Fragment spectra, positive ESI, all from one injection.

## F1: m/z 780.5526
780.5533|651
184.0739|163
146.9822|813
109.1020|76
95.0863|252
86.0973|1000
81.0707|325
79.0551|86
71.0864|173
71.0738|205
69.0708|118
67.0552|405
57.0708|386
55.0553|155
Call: C42H80NNaO8P+; most likely C42H80NO8P as [M+Na]+. No structure assigned. Class: Glycerophospholipids. RT = 15.5 min.
Peaks: 55.0553 = C4H7+ | 57.0708 = C4H9+ | 67.0552 = C5H7+ | 69.0708 = C5H9+ | 71.0864 = C5H11+ | 79.0551 = C6H7+ | 81.0707 = C6H9+ | 86.0973 = C5H12N+ | 95.0863 = C7H11+ | 109.1020 = C8H13+ | 146.9822 = C2H5NaO4P+ | 780.5533 = C42H80NNaO8P+ precursor

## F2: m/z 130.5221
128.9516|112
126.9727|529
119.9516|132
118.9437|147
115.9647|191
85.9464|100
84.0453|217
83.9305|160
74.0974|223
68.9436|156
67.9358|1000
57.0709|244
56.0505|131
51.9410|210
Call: Reads as inorganic or metal-containing ion. RT = 15.5 min

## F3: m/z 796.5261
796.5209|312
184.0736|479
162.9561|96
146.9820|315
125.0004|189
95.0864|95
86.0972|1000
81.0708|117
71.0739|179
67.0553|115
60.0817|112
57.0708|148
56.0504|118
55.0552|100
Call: Low-mass fragments fit 95.0864 C7H11+, 86.0972 C5H12N+, 81.0708 C6H9+, 60.0817 C3H10N+, 57.0708 C4H9+, 56.0504 C3H6N+. RT = 15.5 min

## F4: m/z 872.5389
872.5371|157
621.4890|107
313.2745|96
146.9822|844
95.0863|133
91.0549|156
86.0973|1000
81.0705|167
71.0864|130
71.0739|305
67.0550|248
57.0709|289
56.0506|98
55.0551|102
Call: Low-mass fragments fit 95.0863 C7H11+, 91.0549 C7H7+, 86.0973 C5H12N+, 81.0705 C6H9+, 71.0864 C5H11+, 67.0550 C5H7+, 55.0551 C4H7+. Possible markers: 91.0549 (benzyl or tropylium). RT = 15.5 min

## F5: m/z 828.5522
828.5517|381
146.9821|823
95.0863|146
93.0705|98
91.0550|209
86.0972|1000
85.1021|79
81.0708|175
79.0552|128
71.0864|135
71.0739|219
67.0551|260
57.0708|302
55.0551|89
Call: Likely the lipid PC 38:6 (C46H80NO8P, [M+Na]+). RT = 15.5 min.
Peaks: 55.0551 = C4H7+ | 57.0708 = C4H9+ | 67.0551 = C5H7+ | 71.0864 = C5H11+ | 79.0552 = C6H7+ | 81.0708 = C6H9+ | 85.1021 = C6H13+ | 86.0972 = C5H12N+ | 91.0550 = C7H7+ | 93.0705 = C7H9+ | 95.0863 = C7H11+ | 146.9821 = C2H5NaO4P+ | 828.5517 = C46H80NNaO8P+ precursor

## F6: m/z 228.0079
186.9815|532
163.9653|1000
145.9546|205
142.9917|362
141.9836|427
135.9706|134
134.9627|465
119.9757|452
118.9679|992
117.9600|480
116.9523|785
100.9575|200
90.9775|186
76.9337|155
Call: Reads as inorganic or metal-containing ion. RT = 15.5 min

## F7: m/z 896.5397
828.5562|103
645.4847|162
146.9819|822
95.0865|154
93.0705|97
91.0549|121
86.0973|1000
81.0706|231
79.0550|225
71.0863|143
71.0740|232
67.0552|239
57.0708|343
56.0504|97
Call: Low-mass fragments fit 95.0865 C7H11+, 93.0705 C7H9+, 91.0549 C7H7+, 86.0973 C5H12N+, 81.0706 C6H9+, 79.0550 C6H7+, 71.0863 C5H11+, 67.0552 C5H7+, 57.0708 C4H9+, 56.0504 C3H6N+. Possible markers: 86.0973 (leucine or isoleucine immonium). RT = 15.5 min

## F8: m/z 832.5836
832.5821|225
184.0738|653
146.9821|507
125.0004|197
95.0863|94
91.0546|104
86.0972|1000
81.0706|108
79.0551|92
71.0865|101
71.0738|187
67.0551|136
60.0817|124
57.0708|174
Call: Ion formula probably C46H84NNaO8P+. Class: Glycerophospholipids. RT = 15.5 min.
Peaks: 57.0708 = C4H9+ | 60.0817 = C3H10N+ | 67.0551 = C5H7+ | 71.0865 = C5H11+ | 79.0551 = C6H7+ | 81.0706 = C6H9+ | 86.0972 = C5H12N+ | 91.0546 = C7H7+ | 95.0863 = C7H11+ | 146.9821 = C2H5NaO4P+ | 832.5821 = C46H84NNaO8P+ precursor

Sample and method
Sample origin: Mus musculus domesticus
Mass spectrometer: Q Exactive
Material: serum
Project: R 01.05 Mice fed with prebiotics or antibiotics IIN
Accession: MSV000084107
